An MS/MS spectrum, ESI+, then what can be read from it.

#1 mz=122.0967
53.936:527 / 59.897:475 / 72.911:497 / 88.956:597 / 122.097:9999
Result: Ion formula probably C8H12N+. RT = 218 s

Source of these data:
Acquired on: Q Exactive
Study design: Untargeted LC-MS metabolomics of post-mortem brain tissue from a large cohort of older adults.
Sample metadata: run type: blank
Dataset: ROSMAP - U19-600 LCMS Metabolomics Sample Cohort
Tags: brain
